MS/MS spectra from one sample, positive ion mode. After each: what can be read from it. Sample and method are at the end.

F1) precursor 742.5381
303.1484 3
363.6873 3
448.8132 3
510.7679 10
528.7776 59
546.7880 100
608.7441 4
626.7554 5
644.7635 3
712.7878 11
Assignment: Best ion formula, uncertain: C41H77NO8P+. This spectrum alone may not be enough to confirm it. Some main peaks are unassigned, so the spectrum may be mixed. Observed at 18.4 min.

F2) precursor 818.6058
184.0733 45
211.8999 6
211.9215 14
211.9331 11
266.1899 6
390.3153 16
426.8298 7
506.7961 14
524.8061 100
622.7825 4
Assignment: Best ion formula, uncertain: C48H85NO7P+. This spectrum alone may not be enough to confirm it. Some main peaks are unassigned, so the spectrum may be mixed. Observed at 18.3 min.

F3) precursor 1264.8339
239.9846 6
300.9416 5
442.4568 6
480.8421 31
491.4085 87 C31H55O4+
505.4255 100 C32H57O4+
543.9880 6
578.8187 12
717.0875 23
747.4293 6
Assignment: A weak lead: CL 57:4, C66H120O17P2, [M+NH4]+. Observed at 18.3 min.

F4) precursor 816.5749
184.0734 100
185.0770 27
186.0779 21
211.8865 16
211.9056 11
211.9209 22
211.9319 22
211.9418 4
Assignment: A weak lead: PC 36:3;O2, C44H82NO10P, [M+H]+. Observed at 18.1 min.

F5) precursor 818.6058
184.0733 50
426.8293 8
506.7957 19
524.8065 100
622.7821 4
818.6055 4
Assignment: Best ion formula, uncertain: C48H85NO7P+. This spectrum alone may not be enough to confirm it. Some main peaks are unassigned, so the spectrum may be mixed. Observed at 18.4 min.

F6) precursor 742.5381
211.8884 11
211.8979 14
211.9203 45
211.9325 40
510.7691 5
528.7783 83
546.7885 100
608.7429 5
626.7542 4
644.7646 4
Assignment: Best ion formula, uncertain: C41H77NO8P+. This spectrum alone may not be enough to confirm it. Some main peaks are unassigned, so the spectrum may be mixed. Observed at 18.4 min.

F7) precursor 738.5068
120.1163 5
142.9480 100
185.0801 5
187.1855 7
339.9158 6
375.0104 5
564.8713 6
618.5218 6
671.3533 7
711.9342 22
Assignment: Best ion formula, uncertain: C41H73NO8P+. Some main peaks are unassigned, so the spectrum may be mixed. Observed at 18.2 min.

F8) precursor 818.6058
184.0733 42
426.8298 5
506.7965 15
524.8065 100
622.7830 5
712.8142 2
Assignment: Best ion formula, uncertain: C48H85NO7P+. This spectrum alone may not be enough to confirm it. Some main peaks are unassigned, so the spectrum may be mixed. Observed at 18.4 min.

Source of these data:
Organism or sample type: Saccharomyces cerevisiae
Mass spectrometer: Q Exactive
Study design: Targeted lipidomics validation of LipidCreator transition lists in a yeast lipid matrix. Target lipids were spiked into Saccharomyces cerevisiae extract alongside decoy lipids to assess true and false identifications. No experimental group comparison is designed.
Material: yeast lipid extract spiked with target lipid standards
Method: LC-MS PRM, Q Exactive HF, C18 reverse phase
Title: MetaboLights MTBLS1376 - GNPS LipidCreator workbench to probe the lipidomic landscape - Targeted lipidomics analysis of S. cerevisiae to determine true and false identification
